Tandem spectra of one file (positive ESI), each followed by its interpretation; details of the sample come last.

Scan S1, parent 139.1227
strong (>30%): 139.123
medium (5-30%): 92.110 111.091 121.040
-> The ion is C8H15N2+. This scan alone may not settle the call. RT = 0.6 min CE 50.

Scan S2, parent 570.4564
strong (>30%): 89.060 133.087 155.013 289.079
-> Tentative composition C29H64NO9+. This scan alone may not settle the call. RT = 0.6 min CE 50.

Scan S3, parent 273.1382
strong (>30%): 167.073 [C12H9N+•] 180.081 [C13H10N+]
medium (5-30%): 50.969 55.003 169.795 194.194 236.267 273.139 [precursor]
-> The ion is C19H17N2+. This scan alone may not settle the call. Confidence 0.93. RT = 0.6 min CE 50.

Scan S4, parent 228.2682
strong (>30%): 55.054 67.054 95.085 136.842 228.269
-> The ion is C15H34N+. The spectrum may be mixed. RT = 0.6 min CE 50.

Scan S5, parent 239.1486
strong (>30%): 89.060 [C4H9O2+]
medium (5-30%): 133.086 [C6H13O3+] 133.912 169.814 189.061
-> Tentatively pentaethylene glycol, OCCOCCOCCOCCOCCO (C10H22O6, [M+H]+). Confidence 0.59. RT = 0.6 min CE 50.
Structure candidates for C10H22O6 [M+H]+, most likely first: pentaethylene glycol, OCCOCCOCCOCCOCCO (0.59); other (0.41)

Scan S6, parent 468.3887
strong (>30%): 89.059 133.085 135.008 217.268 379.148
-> Tentative composition C24H54NO7+. This scan alone may not settle the call. RT = 0.7 min CE 50.

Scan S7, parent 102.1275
strong (>30%): 102.128 [precursor]
medium (5-30%): 46.065 [C2H8N+] 74.097 [C4H12N+]
weak (<5%): 58.065 [C3H8N+]
-> Tentatively Triethylamine, CCN(CC)CC or a related isomer (C6H15N, [M+H]+). Class: Organonitrogen compounds. Confidence 0.51. RT = 0.7 min CE 50.
Structure candidates for C6H15N [M+H]+, most likely first: Triethylamine, CCN(CC)CC (0.48); other (0.52)

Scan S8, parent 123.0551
strong (>30%): 123.055 [precursor]
medium (5-30%): 76.094 80.050 [C5H6N+]
weak (<5%): 40.935 50.945 94.986
-> Ion C6H7N2O+, likely [M+H]+ of C6H6N2O; structure open. Confidence 0.83. RT = 0.7 min CE 50.
Structure candidates for C6H6N2O [M+H]+, most likely first: Nicotinamide, NC(=O)c1cccnc1 (0.43); Isonicotinamide, NC(=O)c1ccncc1 (0.09); 4H-pyrrolo[1,2-e][1,2,5]oxadiazine, C1=NOc2cccn2C1 (0.06); other (0.42)

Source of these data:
Organism: Homo sapiens (uninfected)
Mass spectrometer: Thermo Orbitrap Exploris 240
Time: 8 h
Material: red blood cells
Health: uninfected
Treatment: vehicle (DMSO)
Run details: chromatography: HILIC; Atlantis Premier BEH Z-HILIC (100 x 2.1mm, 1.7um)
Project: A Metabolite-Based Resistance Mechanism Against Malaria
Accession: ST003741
